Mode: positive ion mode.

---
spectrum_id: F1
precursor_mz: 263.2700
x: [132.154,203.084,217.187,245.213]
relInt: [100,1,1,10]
Best ion formula, uncertain: C14H35N2O2+. A better scan would help confirm this. Some main peaks are unassigned, so the spectrum may be mixed. Retention time: 24.7 min.

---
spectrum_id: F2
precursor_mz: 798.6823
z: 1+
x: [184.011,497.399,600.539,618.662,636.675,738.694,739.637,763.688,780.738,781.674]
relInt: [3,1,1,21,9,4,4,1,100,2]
Best ion formula, uncertain: C47H92NO8+. A better scan would help confirm this. Retention time: 24.0 min.

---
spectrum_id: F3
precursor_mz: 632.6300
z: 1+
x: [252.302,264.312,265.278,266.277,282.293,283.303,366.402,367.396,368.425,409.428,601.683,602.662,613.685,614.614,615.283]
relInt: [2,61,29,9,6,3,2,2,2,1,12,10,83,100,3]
Likely inorganic or metal-containing ion. Confidence 0.80. Retention time: 24.5 min.

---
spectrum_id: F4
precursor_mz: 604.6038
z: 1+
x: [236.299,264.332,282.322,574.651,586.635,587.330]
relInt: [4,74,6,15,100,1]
Composition C40H78NO2+; not identified further. A better scan would help confirm this. Some main peaks are unassigned, so the spectrum may be mixed. Retention time: 24.5 min.

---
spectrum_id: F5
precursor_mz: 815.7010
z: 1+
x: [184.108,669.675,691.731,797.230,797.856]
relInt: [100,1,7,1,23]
Best ion formula, uncertain: C47H96N2O6P+. Retention time: 24.0 min.

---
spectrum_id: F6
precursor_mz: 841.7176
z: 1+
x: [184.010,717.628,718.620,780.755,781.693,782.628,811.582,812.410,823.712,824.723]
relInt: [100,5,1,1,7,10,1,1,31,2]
Best ion formula, uncertain: C49H98N2O6P+. A better scan would help confirm this. Retention time: 24.1 min.

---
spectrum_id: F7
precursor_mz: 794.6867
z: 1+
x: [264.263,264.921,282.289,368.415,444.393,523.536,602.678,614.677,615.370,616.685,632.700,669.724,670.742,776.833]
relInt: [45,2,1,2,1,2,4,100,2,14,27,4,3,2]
Best ion formula, uncertain: C48H92NO7+. A better scan would help confirm this. Retention time: 24.6 min.

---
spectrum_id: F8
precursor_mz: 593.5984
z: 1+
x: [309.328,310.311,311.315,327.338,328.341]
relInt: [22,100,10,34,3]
[M+H]+ of C38H76N2O2; probably CCCCCCCCCCCCCCCCCC(=O)NCCNC(=O)CCCCCCCCCCCCCCCCC or a near isomer. Confidence 0.75. Retention time: 23.9 min.
Assigned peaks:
  309.328: C20H41N2+
  310.311: C20H40NO+
  327.338: C20H43N2O+
Chance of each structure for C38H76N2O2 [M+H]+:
  CCCCCCCCCCCCCCCCCC(=O)NCCNC(=O)CCCCCCCCCCCCCCCCC: 75%
  other: 25%

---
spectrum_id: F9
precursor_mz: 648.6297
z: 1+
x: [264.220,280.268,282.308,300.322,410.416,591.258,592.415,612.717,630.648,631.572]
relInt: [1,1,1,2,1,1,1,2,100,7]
Best ion formula, uncertain: C42H82NO3+. A better scan would help confirm this. Some main peaks are unassigned, so the spectrum may be mixed. Retention time: 24.5 min.

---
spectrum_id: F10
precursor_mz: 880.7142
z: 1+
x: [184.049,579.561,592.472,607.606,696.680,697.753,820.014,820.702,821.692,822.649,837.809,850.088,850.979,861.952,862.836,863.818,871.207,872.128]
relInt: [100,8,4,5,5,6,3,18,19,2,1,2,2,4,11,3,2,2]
Best ion formula, uncertain: C52H99NO7P+. A better scan would help confirm this. Confidence 0.71. Retention time: 24.3 min.
Assigned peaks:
  592.472: C32H67NO6P+

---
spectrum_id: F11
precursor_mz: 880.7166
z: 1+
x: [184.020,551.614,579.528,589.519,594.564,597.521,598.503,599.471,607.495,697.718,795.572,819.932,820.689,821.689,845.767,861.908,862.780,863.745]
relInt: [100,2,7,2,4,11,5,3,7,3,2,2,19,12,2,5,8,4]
Composition C52H99NO7P+; not identified further. A better scan would help confirm this. Retention time: 24.9 min.

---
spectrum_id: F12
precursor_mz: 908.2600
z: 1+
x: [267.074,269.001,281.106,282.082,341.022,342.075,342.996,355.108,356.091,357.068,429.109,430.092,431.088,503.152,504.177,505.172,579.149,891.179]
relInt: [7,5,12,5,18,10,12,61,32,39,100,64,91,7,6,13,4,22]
Likely siloxane background ion. A better scan would help confirm this. Confidence 0.93. Retention time: 24.2 min.

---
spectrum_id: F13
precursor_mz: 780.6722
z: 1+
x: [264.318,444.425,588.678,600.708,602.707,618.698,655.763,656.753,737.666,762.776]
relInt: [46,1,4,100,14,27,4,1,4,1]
Best ion formula, uncertain: C47H90NO7+. Some main peaks are unassigned, so the spectrum may be mixed. Retention time: 24.0 min.

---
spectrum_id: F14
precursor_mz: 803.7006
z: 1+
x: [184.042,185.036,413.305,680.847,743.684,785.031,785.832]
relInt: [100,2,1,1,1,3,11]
Best ion formula, uncertain: C46H96N2O6P+. Some main peaks are unassigned, so the spectrum may be mixed. Retention time: 24.1 min.

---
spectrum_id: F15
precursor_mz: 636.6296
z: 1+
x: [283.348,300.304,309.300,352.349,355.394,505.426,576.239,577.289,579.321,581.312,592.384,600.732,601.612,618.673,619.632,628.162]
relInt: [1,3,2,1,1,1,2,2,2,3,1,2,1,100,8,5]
Best ion formula, uncertain: C41H82NO3+. Some main peaks are unassigned, so the spectrum may be mixed. Retention time: 25.0 min.

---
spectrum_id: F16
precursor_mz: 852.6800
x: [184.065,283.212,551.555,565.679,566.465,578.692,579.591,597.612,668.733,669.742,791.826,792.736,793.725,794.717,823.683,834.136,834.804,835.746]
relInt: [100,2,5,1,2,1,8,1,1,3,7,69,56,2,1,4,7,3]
Best ion formula, uncertain: C50H95NO7P+. A better scan would help confirm this. Retention time: 24.1 min.

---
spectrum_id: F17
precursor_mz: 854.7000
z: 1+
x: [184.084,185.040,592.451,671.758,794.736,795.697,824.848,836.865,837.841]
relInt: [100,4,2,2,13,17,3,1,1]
Best ion formula, uncertain: C50H97NO7P+. A better scan would help confirm this. Some main peaks are unassigned, so the spectrum may be mixed. Retention time: 24.1 min.

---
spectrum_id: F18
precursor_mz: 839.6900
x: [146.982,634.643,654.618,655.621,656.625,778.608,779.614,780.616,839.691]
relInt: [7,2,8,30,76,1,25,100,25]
A weak lead: SM 42:1;O2, C47H95N2O6P, [M+Na]+. What was isolated is the M+2 isotope of that ion. Confidence 0.60. Retention time: 24.3 min.

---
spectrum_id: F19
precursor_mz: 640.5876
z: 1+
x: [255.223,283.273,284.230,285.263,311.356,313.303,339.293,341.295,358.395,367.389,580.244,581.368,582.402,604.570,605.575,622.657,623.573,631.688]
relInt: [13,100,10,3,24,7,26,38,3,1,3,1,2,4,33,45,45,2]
Composition C39H78NO5+; not identified further. Retention time: 24.3 min.

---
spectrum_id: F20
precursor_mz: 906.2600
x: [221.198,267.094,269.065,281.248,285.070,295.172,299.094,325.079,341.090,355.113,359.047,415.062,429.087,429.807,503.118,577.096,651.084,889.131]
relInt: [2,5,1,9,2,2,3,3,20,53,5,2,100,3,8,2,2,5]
Likely siloxane background ion. A better scan would help confirm this. Confidence 0.93. Retention time: 24.1 min.

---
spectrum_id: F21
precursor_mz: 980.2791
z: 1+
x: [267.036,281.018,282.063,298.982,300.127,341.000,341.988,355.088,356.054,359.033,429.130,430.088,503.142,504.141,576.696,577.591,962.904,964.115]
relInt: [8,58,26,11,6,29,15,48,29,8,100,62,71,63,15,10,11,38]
Likely siloxane background ion. A better scan would help confirm this. Confidence 0.93. Retention time: 24.8 min.

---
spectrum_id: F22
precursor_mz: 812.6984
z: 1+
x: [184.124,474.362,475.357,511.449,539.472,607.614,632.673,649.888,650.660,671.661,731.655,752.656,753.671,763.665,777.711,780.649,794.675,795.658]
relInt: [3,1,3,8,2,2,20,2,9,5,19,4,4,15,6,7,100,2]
Composition C48H94NO8+; not identified further. A better scan would help confirm this. Retention time: 24.6 min.

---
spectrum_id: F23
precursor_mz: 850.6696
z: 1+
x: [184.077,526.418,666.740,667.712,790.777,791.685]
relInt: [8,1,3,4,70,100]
Composition C50H93NO7P+; not identified further. A better scan would help confirm this. Some main peaks are unassigned, so the spectrum may be mixed. Retention time: 23.9 min.

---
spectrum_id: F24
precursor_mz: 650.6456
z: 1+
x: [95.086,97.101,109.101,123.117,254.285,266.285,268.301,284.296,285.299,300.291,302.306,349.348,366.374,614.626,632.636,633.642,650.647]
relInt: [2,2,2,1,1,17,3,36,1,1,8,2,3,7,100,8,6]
A weak lead: Cer 42:1;O2, C42H83NO3, [M+H]+. Confidence 0.67. Retention time: 24.8 min.
Assigned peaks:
  266.285: C18H36N+
  284.296: C18H38NO+
  302.306: C18H40NO2+
  614.626: C42H80NO+ (2 H2O lost)
  632.636: C42H82NO2+ (H2O lost)
  650.647: precursor

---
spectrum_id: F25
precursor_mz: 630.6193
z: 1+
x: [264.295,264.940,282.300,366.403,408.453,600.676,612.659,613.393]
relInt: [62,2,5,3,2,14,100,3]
Composition C42H80NO2+; not identified further. A better scan would help confirm this. Some main peaks are unassigned, so the spectrum may be mixed. Retention time: 24.5 min.

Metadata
Acquired on: LTQ Velos ETD
Study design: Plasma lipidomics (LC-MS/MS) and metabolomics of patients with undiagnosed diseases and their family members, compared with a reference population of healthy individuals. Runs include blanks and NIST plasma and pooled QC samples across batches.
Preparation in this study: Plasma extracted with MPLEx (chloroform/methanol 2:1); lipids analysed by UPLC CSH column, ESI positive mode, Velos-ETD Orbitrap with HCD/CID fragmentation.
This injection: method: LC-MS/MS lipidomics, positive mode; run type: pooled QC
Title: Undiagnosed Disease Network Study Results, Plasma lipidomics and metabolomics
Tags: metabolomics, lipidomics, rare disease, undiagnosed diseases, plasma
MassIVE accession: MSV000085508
